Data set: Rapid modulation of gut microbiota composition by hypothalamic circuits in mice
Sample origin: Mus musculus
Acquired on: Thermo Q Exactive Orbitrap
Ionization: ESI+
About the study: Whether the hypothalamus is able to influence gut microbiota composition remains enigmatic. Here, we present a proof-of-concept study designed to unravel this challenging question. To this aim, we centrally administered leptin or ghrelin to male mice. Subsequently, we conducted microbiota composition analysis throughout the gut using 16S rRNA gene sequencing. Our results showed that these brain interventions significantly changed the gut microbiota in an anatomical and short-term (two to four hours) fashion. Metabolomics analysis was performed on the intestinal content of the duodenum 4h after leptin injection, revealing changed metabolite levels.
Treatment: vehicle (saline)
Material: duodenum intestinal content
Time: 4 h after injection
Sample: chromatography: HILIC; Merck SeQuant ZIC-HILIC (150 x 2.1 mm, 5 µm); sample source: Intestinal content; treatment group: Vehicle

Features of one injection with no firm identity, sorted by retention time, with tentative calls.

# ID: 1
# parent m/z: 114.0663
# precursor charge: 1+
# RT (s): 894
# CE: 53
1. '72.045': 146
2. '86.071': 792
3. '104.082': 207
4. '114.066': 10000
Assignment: Neutral losses: CO to 86.071. [M+H]+ of C4H7N3O, probably Creatinine, CN1CC(=O)NC1=N.
Structure candidates, most likely first: Creatinine, CN1CC(=O)NC1=N as [M+H]+, p=71% | Creatine, CN(CC(=O)O)C(=N)N as [M+H-H2O]+, p=5% | not listed, p=24%

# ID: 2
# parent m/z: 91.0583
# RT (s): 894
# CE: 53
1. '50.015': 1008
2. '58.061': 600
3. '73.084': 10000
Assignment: The ion is C3H8NO2+. The selected precursor is its M+1 isotope peak.

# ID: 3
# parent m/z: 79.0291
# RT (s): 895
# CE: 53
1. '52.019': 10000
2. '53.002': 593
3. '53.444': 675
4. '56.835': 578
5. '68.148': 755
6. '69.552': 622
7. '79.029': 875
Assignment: Neutral losses: HCN to 52.019. Ion C4H3N2+, likely [M+H]+ of C4H2N2; structure open.

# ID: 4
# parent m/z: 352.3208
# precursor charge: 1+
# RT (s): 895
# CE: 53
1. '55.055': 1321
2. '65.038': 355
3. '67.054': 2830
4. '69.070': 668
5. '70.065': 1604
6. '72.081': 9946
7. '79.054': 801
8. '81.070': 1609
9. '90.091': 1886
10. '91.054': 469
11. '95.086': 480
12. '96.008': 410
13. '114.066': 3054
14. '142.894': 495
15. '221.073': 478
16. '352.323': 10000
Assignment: Tentatively 2-(dimethylamino)ethyl (9Z,12Z)-octadeca-9,12-dienoate, CCCCCC=CCC=CCCCCCCCC(=O)OCCN(C)C or a related isomer (C22H41NO2, [M+H]+). Class: Fatty Acyls.
Structure candidates for C22H41NO2 [M+H]+, most likely first: 2-(dimethylamino)ethyl (9Z,12Z)-octadeca-9,12-dienoate, CCCCCC=CCC=CCCCCCCCC(=O)OCCN(C)C, p=56% | N-(1-hydroxybutan-2-yl)octadeca-9,12-dienamide, CCCCCC=CCC=CCCCCCCCC(=O)NC(CC)CO, p=5% | not listed, p=39%

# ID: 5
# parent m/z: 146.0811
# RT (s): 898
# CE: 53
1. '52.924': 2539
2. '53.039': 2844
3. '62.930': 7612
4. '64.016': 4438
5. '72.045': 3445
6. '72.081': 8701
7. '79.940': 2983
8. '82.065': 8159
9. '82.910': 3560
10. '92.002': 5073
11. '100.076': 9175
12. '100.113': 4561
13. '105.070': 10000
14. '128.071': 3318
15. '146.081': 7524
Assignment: Neutral losses: H2O to 128.071, CH2O2 to 100.076, CH2O2 + H2O to 82.065, C2H2O3 to 72.081. Ion C6H12NO3+, likely [M+H]+ of C6H11NO3; structure open. Class: Carboxylic acids and derivatives.
Structure candidates for C6H11NO3 [M+H]+, most likely first: O=C(O)C1CCC(O)CN1, p=7% | 3-amino-4-methyl-2-oxopentanoic acid, CC(C)C(N)C(=O)C(=O)O, p=5% | 2-formamido-3-methylbutanoic acid, CC(C)C(NC=O)C(=O)O, p=5% | not listed, p=83%

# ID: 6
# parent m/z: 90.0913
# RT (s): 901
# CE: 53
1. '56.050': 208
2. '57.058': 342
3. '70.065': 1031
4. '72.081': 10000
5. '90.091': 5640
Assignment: Neutral losses: H2O to 72.081. [M+H]+ of C4H11NO, probably Dimethylethanolamine, CN(C)CCO. Class: Organonitrogen compounds. The spectrum may be mixed.
Structure candidates for C4H11NO [M+H]+, most likely first: Dimethylethanolamine, CN(C)CCO, p=77% | not listed, p=23%

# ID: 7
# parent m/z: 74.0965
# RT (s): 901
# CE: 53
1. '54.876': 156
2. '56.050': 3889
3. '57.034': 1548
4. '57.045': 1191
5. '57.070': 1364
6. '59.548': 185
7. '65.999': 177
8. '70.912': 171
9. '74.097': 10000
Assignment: Neutral losses: NH3 to 57.070. Best ion formula, uncertain: C4H12N+. The spectrum may be mixed.

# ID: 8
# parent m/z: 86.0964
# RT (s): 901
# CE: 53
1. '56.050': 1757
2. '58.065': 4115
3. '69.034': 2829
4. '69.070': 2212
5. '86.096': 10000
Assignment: Neutral losses: NH3 to 69.070, C2H4 to 58.065. Ion C5H12N+, likely [M+H]+ of C5H11N; structure open. The spectrum may be mixed.
Structure candidates for C5H11N [M+H]+, most likely first: Piperidine, C1CCNCC1, p=20% | 3-methylbutan-1-imine, CC(C)CC=N, p=10% | 2-methylbutan-1-imine, CCC(C)C=N, p=4% | not listed, p=66%
